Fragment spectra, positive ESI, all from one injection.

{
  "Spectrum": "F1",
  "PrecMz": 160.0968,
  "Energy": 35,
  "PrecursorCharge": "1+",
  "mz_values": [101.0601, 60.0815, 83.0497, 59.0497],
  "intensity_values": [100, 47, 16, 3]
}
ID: [M+H]+ of C7H13NO3; best candidate, uncertain: C2:0 N-Acyl 5-aminovaleric acid, CC(=O)NCCCCC(=O)O. Likely class: Fatty Acyls. Estimated probability 0.54. The spectrum may be mixed. Observed at 6.0 min.
Peak assignments: 101.0601 = C5H9O2+ (C2H5NO lost); 83.0497 = C5H7O+ (C2H7NO2 lost); 60.0815 = C3H10N+ (C4H4O3 lost)
Chance of each structure for C7H13NO3 [M+H]+: C2:0 N-Acyl 5-aminovaleric acid, CC(=O)NCCCCC(=O)O: 54%; none of these: 46%

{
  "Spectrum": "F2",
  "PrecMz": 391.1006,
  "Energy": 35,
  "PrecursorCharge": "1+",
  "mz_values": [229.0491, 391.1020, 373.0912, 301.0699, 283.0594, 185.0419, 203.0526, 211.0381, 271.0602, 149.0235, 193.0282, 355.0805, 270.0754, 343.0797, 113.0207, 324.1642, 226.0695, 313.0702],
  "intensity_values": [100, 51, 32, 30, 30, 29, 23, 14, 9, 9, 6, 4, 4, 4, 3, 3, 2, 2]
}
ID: Tentative formulas, best first: C17H20NaO9+ (90% of fragment height); C13H20N4O8P+ (90% of fragment height); C18H16N4NaO5+ (93% of fragment height). Mass differences fit H2O to 373.0912, C6H10O5 to 229.0491, C6H12O6 to 211.0381. Observed at 6.2 min.

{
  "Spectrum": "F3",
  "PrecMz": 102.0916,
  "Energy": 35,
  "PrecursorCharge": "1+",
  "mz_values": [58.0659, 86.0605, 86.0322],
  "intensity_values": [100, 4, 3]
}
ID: Ion formula probably C5H12NO+. Estimated probability 0.88. Observed at 6.3 min.
Peak assignments: 86.0605 = C4H8NO+ (CH4 lost); 58.0659 = C3H8N+ (C2H4O lost)

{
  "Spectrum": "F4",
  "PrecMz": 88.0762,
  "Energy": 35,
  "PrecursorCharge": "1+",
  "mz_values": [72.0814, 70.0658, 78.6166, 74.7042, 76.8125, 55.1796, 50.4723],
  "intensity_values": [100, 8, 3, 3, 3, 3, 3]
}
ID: Ion formula C4H10NO+; adduct and structure open. Observed at 6.6 min.

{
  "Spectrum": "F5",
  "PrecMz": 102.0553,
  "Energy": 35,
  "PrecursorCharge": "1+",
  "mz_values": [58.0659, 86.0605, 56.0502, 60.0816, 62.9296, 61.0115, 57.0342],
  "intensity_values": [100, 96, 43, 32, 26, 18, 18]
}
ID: Ion formula probably C4H8NO2+. Observed at 6.7 min.

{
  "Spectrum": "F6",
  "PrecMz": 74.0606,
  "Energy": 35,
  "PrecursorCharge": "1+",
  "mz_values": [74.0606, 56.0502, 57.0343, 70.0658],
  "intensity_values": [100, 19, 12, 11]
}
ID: Ion formula probably C3H8NO+. Estimated probability 0.83. Observed at 6.9 min.
Peak assignments: 74.0606 = precursor; 57.0343 = C3H5O+ (NH3 lost); 56.0502 = C3H6N+ (H2O lost)
Chance of each structure for C3H7NO [M+H]+: 2-aminoprop-2-en-1-ol, C=C(N)CO: 9%; N-Methylacetamide, CNC(C)=O: 8%; Propanamide, CCC(N)=O: 7%; Aminoacetone, CC(=O)CN: 6%; 3-aminoprop-2-en-1-ol, NC=CCO: 6%; none of these: 64%

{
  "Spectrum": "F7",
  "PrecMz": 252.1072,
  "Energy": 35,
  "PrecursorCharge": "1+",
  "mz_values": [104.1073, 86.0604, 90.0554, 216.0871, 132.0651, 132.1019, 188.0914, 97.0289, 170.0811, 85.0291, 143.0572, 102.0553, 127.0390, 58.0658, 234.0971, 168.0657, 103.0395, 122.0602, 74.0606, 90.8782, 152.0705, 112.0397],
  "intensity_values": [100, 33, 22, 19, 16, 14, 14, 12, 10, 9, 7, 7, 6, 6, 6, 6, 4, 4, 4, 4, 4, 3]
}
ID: [M+H]+ of C9H17NO7; best candidate, uncertain: CC(NC(C=O)C(O)C(O)C(O)CO)C(=O)O. Estimated probability 0.55. Observed at 6.9 min.
Peak assignments: 234.0971 = C9H16NO6+ (H2O lost); 216.0871 = C9H14NO5+ (2 H2O lost); 188.0914 = C8H14NO4+ (CH2O2 + H2O lost); 170.0811 = C8H12NO3+ (CH6O4 lost); 168.0657 = C8H10NO3+ (CH8O4 lost); 132.1019 = C6H14NO2+ (C3H4O5 lost); 132.0651 = C5H10NO3+ (C4H8O4 lost); 127.0390 = C6H7O3+ (C3H11NO4 lost); 122.0602 = C7H8NO+ (C2H10O6 lost); 104.1073 = C5H14NO+ (C4H4O6 lost); 103.0395 = C4H7O3+ (C5H11NO4 lost); 102.0553 = C4H8NO2+ (C5H10O5 lost); 97.0289 = C5H5O2+ (C4H13NO5 lost); 90.0554 = C3H8NO2+ (C6H10O5 lost); 86.0604 = C4H8NO+ (C5H10O6 lost); 85.0291 = C4H5O2+ (C5H13NO5 lost); 58.0658 = C3H8N+ (C6H10O7 lost)
Chance of each structure for C9H17NO7 [M+H]+: CC(NC(C=O)C(O)C(O)C(O)CO)C(=O)O: 55%; N-(1-deoxy-fructopyranos-1-yl)-alanine betaine, CC(NCC1(O)OCC(O)C(O)C1O)C(=O)O: 14%; N-(1-Deoxy-1-fructosyl)alanine, CC(NCC1(O)OC(CO)C(O)C1O)C(=O)O: 9%; none of these: 22%

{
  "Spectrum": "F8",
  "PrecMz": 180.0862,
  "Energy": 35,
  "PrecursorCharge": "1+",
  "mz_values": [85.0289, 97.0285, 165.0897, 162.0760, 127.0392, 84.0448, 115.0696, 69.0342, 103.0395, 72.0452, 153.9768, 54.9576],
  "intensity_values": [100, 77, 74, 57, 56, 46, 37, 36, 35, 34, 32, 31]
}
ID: Ion C6H14NO5+, likely [M+H]+ of C6H13NO5; structure open. Estimated probability 0.86. Observed at 7.0 min.
Peak assignments: 162.0760 = C6H12NO4+ (H2O lost); 127.0392 = C6H7O3+ (2 H2O + NH3 lost); 103.0395 = C4H7O3+ (C2H7NO2 lost); 97.0285 = C5H5O2+ (CH9NO3 lost); 85.0289 = C4H5O2+ (C2H9NO3 lost); 84.0448 = C4H6NO+ (C2H8O4 lost); 72.0452 = C3H6NO+ (C3H8O4 lost); 69.0342 = C4H5O+ (C2H9NO4 lost)
Chance of each structure for C6H13NO5 [M+H]+: Glucosamine, NC1C(O)OC(CO)C(O)C1O: 23%; 2-amino-6-(hydroxymethyl)oxane-3,4,5-triol, NC1OC(CO)C(O)C(O)C1O: 12%; 2-amino-3,4,5,6-tetrahydroxyhexanal, NC(C=O)C(O)C(O)C(O)CO: 12%; 4-deoxy-4-amino-beta-glucose, NC1C(CO)OC(O)C(O)C1O: 5%; Kanosamine, NC(C(O)C=O)C(O)C(O)CO: 5%; none of these: 43%

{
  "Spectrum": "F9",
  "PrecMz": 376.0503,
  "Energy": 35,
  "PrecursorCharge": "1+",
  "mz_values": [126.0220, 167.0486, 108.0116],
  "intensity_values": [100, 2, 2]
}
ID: Tentative formulas, best first: C17H15ClN3O3S+ (100% of fragment height). Observed at 7.2 min.

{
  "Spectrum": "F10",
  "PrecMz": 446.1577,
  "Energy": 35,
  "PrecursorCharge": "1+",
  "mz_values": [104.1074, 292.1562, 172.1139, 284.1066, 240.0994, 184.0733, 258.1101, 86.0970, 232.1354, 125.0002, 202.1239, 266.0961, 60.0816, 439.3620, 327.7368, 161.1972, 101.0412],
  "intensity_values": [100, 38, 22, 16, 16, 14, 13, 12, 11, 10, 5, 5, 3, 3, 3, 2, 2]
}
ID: Mass differences fit C6H10O5 to 284.1066. Low-mass fragments fit 104.1074 C5H14NO+, 86.0970 C5H12N+. Observed at 7.3 min.

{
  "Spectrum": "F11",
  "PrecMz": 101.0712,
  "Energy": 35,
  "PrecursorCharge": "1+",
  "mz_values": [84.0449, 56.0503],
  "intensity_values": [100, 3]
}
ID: Ion formula C4H9N2O+; adduct and structure open. Estimated probability 1.00. Observed at 7.5 min.
Peak assignments: 84.0449 = C4H6NO+ (NH3 lost)

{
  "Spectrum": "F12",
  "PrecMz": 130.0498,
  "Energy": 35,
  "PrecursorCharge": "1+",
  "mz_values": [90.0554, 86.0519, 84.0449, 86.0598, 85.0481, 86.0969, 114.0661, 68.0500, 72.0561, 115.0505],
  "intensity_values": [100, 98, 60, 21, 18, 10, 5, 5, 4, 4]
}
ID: Likely glutamic acid, NC(CCC(=O)O)C(=O)O (C5H9NO4, [M+H-H2O]+). Likely class: Carboxylic acids and derivatives. This ion alone may not settle the call. Estimated probability 0.83. Observed at 7.8 min.
Peak assignments: 86.0598 = C4H8NO+ (CO2 lost); 84.0449 = C4H6NO+ (CH2O2 lost); 68.0500 = C4H6N+ (CH2O3 lost)

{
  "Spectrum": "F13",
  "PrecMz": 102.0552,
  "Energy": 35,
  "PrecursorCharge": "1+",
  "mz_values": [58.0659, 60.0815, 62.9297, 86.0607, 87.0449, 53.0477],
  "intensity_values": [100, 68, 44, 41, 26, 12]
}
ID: Ion formula probably C4H8NO2+. Observed at 8.2 min.

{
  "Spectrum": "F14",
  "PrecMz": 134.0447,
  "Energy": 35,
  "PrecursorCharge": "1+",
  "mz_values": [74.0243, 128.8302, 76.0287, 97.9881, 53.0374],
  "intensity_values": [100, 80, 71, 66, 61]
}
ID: Ion C4H8NO4+, likely [M+H]+ of C4H7NO4; structure open. Some main peaks are unassigned, so the spectrum may be mixed. Observed at 8.4 min.

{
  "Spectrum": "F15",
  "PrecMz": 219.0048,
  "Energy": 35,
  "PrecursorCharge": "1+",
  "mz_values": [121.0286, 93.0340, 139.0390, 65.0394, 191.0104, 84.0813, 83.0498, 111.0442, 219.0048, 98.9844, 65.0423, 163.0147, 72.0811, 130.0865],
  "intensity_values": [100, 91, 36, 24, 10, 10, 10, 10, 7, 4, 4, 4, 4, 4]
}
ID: Ion C7H8O6P+, likely [M+H]+ of C7H7O6P; structure open. Estimated probability 0.72. Observed at 9.3 min.
Peak assignments: 219.0048 = precursor; 191.0104 = C6H8O5P+ (CO lost); 139.0390 = C7H7O3+ (HPO3 lost); 121.0286 = C7H5O2+ (H3PO4 lost); 111.0442 = C6H7O2+ (CHO4P lost); 98.9844 = H4O4P+ (C7H4O2 lost); 93.0340 = C6H5O+ (CH3O5P lost); 83.0498 = C5H7O+ (C2HO5P lost); 65.0394 = C5H5+ (C2H3O6P lost)

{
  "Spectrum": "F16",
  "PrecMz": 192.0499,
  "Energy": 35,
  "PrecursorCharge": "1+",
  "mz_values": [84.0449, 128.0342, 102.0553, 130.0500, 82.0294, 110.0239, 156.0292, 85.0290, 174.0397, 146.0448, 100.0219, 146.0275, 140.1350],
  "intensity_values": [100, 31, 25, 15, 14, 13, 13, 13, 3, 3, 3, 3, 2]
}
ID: [M+H]+ of C6H9NO6; best candidate, uncertain: Carboxyglutamic acid, NC(CC(C(=O)O)C(=O)O)C(=O)O. Likely class: Carboxylic acids and derivatives. Estimated probability 0.55. Observed at 10.2 min.
Peak assignments: 156.0292 = C6H6NO4+ (2 H2O lost); 130.0500 = C5H8NO3+ (CH2O3 lost); 128.0342 = C5H6NO3+ (CH2O2 + H2O lost); 110.0239 = C5H4NO2+ (CH6O4 lost); 102.0553 = C4H8NO2+ (C2H2O4 lost); 85.0290 = C4H5O2+ (C2H5NO4 lost); 84.0449 = C4H6NO+ (C2H4O5 lost); 82.0294 = C4H4NO+ (C2H6O5 lost)
Chance of each structure for C6H9NO6 [M+H]+: Carboxyglutamic acid, NC(CC(C(=O)O)C(=O)O)C(=O)O: 55%; none of these: 45%

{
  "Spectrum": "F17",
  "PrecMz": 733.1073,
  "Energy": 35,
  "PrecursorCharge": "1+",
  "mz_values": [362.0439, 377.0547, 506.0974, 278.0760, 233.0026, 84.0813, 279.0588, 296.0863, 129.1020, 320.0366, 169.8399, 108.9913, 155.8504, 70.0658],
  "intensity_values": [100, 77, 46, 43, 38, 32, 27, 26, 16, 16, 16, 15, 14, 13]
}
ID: Low-mass fragments fit 84.0813 C5H10N+, 70.0658 C4H8N+. Observed at 10.4 min.

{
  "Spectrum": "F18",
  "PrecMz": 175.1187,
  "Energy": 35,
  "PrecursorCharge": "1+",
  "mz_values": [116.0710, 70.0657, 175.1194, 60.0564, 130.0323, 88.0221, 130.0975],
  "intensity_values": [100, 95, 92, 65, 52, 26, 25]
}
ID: [M+H]+ of C6H14N4O2; best candidate, uncertain: Arginine, NC(N)=NCCCC(N)C(=O)O. Likely class: Carboxylic acids and derivatives. Estimated probability 0.69. Observed at 11.1 min.
Peak assignments: 175.1194 = precursor; 130.0975 = C5H12N3O+ (CH3NO lost); 116.0710 = C5H10NO2+ (CH5N3 lost); 70.0657 = C4H8N+ (C2H7N3O2 lost)
Chance of each structure for C6H14N4O2 [M+H]+: Arginine, NC(N)=NCCCC(N)C(=O)O: 69%; none of these: 31%

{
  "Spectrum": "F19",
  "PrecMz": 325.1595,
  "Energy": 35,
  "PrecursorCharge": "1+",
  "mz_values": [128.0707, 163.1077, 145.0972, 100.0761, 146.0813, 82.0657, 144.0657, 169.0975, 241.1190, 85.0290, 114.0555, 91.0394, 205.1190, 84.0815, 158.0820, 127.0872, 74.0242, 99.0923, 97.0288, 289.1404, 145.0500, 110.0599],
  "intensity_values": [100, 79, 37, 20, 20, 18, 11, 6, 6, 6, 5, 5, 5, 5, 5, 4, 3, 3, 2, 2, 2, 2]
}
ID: Likely 5-(beta-galactosyloxy)-lysine, NCC(CCC(N)C(=O)O)OC1OC(CO)C(O)C(O)C1O or a close isomer (C12H24N2O8, [M+H]+). Likely class: Fatty Acyls. Estimated probability 0.72. Observed at 11.8 min.
Peak assignments: 241.1190 = C11H17N2O4+ (CH8O4 lost); 205.1190 = C8H17N2O4+ (C4H8O4 lost); 169.0975 = C8H13N2O2+ (C4H12O6 lost); 163.1077 = C6H15N2O3+ (C6H10O5 lost); 158.0820 = C7H12NO3+ (C5H13NO5 lost); 146.0813 = C6H12NO3+ (C6H13NO5 lost); 145.0972 = C6H13N2O2+ (C6H12O6 lost); 144.0657 = C6H10NO3+ (C6H15NO5 lost); 128.0707 = C6H10NO2+ (C6H15NO6 lost); 127.0872 = C6H11N2O+ (C6H14O7 lost); 114.0555 = C5H8NO2+; 100.0761 = C5H10NO+; 91.0394 = C3H7O3+; 85.0290 = C4H5O2+; 84.0815 = C5H10N+; 82.0657 = C5H8N+
Chance of each structure for C12H24N2O8 [M+H]+: 5-(beta-galactosyloxy)-lysine, NCC(CCC(N)C(=O)O)OC1OC(CO)C(O)C(O)C1O: 72%; Galactosylhydroxylysine, NCCCCC(C(=O)O)N(O)C1OC(CO)C(O)C(O)C1O: 4%; none of these: 24%

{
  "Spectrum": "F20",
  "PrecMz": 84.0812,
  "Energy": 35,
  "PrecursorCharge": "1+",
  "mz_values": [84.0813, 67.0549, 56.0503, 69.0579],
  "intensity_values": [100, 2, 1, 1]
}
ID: Ion C5H10N+, likely [M+H]+ of C5H9N; structure open. Estimated probability 0.81. Observed at 11.8 min.
Peak assignments: 84.0813 = precursor; 67.0549 = C5H7+ (NH3 lost); 56.0503 = C3H6N+ (C2H4 lost)

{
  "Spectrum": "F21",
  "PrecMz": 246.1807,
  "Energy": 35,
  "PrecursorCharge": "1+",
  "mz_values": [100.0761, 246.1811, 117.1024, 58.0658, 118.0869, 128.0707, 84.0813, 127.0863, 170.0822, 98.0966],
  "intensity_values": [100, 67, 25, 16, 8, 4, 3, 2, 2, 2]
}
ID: Ion C11H24N3O3+, likely [M]+ of C11H24N3O3; structure open. Likely class: Carboxylic acids and derivatives. Estimated probability 0.71. Observed at 12.0 min.
Peak assignments: 246.1811 = precursor; 118.0869 = C5H12NO2+ (C6H12N2O lost); 117.1024 = C5H13N2O+ (C6H11NO2 lost); 100.0761 = C5H10NO+ (C6H14N2O2 lost); 58.0658 = C3H8N+ (C8H16N2O3 lost)
Chance of each structure for C11H24N3O3 [M]+: C[N+](C)(C)CC(=O)NCCCCC(N)C(=O)O: 22%; C[N+](C)(C)CC(=O)NC(CCCCN)C(=O)O (in silico): 12%; none of these: 66%

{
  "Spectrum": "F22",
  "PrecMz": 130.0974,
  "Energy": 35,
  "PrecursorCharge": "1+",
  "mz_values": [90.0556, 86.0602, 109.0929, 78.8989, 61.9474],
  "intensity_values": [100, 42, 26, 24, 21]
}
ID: Ion formula C5H12N3O+; adduct and structure open. This scan alone may not settle the call. Some main peaks are unassigned, so the spectrum may be mixed. The spectrum may be mixed. Observed at 12.3 min.

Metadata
Species: Mus musculus
Mass spectrometer: Thermo Q Exactive Orbitrap
Material: placenta
Genotype: wild type
Method: HILIC, polarity switching, 13C-glucose tracing
Sample: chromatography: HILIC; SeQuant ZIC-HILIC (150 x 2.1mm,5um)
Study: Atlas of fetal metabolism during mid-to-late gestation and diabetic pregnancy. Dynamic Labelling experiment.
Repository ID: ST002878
